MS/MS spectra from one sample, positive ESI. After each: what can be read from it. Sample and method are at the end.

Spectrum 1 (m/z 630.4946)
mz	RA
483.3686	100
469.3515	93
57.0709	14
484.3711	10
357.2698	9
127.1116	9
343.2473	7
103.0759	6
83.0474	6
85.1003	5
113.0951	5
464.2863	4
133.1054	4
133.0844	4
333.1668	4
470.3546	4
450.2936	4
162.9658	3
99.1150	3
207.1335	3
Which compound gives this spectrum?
Formula: undetermined. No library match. tR 17.4 min.

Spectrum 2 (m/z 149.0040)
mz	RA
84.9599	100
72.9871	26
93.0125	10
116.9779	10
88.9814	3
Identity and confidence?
Reads as inorganic or metal-containing ion. Estimated probability 0.80. tR 19.1 min.

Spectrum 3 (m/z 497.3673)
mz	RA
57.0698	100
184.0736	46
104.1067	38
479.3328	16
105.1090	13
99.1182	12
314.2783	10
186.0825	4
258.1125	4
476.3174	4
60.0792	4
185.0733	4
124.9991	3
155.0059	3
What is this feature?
Formula: undetermined. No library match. tR 17.7 min.

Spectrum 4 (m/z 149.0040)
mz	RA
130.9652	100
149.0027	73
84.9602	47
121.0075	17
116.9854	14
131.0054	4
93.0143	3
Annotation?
Reads as inorganic or metal-containing ion. Estimated probability 0.80. tR 22.2 min.

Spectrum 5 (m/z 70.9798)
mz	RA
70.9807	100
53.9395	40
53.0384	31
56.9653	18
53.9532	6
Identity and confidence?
Reads as inorganic or metal-containing ion. Estimated probability 0.65. tR 20.6 min.

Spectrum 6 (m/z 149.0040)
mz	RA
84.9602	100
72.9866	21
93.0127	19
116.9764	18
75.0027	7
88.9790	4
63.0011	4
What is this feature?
Reads as inorganic or metal-containing ion. Estimated probability 0.80. tR 19.7 min.

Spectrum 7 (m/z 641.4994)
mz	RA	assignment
57.0700	100	C4H9+
497.3843	87	C29H53O6+
89.0600	26
99.1177	16	C7H15+
184.0864	5
184.0736	5
127.1140	5
409.1723	4
371.0936	4
547.3419	4
133.0864	3
498.3980	3
177.1098	3
Identity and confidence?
Tentatively CCCCC(CC)C(=O)OCC(COC(=O)C(CC)CCCC)(COC(=O)C(CC)CCCC)COC(=O)C(CC)CCCC or a related isomer (C37H68O8, [M+H]+). Estimated probability 0.50. tR 17.8 min.
Chance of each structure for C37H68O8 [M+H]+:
- CCCCC(CC)C(=O)OCC(COC(=O)C(CC)CCCC)(COC(=O)C(CC)CCCC)COC(=O)C(CC)CCCC 24%
- CCCC(CCC)C(=O)OCC(COC(=O)C(CCC)CCC)(COC(=O)C(CCC)CCC)COC(=O)C(CCC)CCC 9%
- [3-octanoyloxy-2,2-bis(octanoyloxymethyl)propyl] octanoate, CCCCCCCC(=O)OCC(COC(=O)CCCCCCC)(COC(=O)CCCCCCC)COC(=O)CCCCCCC 8%
- CCCCC(C)(C)C(=O)OCC(COC(=O)C(C)(C)CCCC)(COC(=O)C(C)(C)CCCC)COC(=O)C(C)(C)CCCC 4%
- CC(C)C(C(=O)OCC(COC(=O)C(C(C)C)C(C)C)(COC(=O)C(C(C)C)C(C)C)COC(=O)C(C(C)C)C(C)C)C(C)C 4%
- something else 51%

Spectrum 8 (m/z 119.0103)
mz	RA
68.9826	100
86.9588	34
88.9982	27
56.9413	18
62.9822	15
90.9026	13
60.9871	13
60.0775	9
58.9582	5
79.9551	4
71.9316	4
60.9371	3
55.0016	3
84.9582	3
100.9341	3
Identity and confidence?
Reads as inorganic or metal-containing ion. Estimated probability 0.80. tR 18.9 min.

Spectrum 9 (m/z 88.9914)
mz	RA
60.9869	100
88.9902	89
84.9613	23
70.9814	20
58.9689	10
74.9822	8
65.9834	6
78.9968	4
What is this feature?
Reads as inorganic or metal-containing ion. Estimated probability 0.80. tR 24.6 min.

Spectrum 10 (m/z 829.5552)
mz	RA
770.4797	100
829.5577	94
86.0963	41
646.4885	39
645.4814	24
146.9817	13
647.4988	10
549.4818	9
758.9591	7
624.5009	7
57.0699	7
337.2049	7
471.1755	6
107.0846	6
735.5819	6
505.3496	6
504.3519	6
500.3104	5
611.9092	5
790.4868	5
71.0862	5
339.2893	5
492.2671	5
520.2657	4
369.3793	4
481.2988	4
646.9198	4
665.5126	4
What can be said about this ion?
Best ion formula, uncertain: C46H80NNaO8P+. The selected precursor is its M+1 isotope peak. Estimated probability 0.65. tR 17.9 min.

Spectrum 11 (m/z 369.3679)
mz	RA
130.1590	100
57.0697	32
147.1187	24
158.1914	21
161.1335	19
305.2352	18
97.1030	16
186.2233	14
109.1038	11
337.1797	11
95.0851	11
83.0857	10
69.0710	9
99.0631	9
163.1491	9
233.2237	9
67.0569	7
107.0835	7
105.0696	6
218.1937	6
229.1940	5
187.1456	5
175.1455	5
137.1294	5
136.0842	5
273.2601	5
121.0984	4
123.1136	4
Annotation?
Formula: undetermined. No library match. tR 17.6 min.

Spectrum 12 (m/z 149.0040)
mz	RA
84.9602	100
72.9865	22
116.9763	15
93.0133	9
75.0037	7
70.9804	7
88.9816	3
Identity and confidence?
Reads as inorganic or metal-containing ion. Estimated probability 0.80. tR 22.7 min.

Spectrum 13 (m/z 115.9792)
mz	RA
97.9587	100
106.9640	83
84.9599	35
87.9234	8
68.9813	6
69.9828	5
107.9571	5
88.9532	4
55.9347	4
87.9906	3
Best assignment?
Reads as inorganic or metal-containing ion. Estimated probability 0.80. tR 20.8 min.

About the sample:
Sample origin: Mus musculus
Mass spectrometer: 6545 Q-TOF LC/MS
Study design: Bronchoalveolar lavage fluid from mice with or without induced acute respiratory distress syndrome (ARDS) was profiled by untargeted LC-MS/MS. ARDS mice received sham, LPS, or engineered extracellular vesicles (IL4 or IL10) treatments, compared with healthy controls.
This injection: latitude and longitude as deposited: 40.00 N, 83.02 W; treatment: no ARDS, untreated; health: healthy; extract: chloroform-methanol-water (1:3:1); material: bronchoalveolar lavage fluid
Project: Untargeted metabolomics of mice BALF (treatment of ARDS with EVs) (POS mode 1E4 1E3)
